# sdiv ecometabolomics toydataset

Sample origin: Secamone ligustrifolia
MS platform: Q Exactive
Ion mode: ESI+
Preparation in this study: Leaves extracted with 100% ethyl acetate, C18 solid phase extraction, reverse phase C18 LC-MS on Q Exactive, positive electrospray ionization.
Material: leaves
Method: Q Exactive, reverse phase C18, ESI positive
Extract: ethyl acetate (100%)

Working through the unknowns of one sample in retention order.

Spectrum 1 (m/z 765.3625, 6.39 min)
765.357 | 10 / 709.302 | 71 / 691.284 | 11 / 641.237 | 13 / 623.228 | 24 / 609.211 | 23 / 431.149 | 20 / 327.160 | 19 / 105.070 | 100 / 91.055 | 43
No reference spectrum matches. Formula: undetermined. Neutral losses: C4H8 to 709.302. Fragments with one fitting formula: 105.070 C8H9+, 91.055 C7H7+.

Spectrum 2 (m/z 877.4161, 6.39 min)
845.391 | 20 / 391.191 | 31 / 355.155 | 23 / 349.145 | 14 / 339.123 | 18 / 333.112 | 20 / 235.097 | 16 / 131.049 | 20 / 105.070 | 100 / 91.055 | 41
Tentative composition C52H61O12+. Estimated probability 0.53.
Peaks:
- 91.055: C7H7+
- 105.070: C8H9+
- 131.049: C9H7O+
- 235.097: C13H15O4+
- 339.123: C20H19O5+
- 349.145: C22H21O4+
- 355.155: C21H23O5+
- 391.191: C25H27O4+
- 845.391: C51H57O11+ (CH4O lost)

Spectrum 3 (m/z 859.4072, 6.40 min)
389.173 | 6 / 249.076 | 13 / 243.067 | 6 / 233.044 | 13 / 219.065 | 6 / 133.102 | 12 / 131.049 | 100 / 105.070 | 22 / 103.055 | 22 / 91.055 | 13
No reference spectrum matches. Formula: undetermined. Fragments with one fitting formula: 133.102 C10H13+, 105.070 C8H9+, 103.055 C8H7+, 91.055 C7H7+.
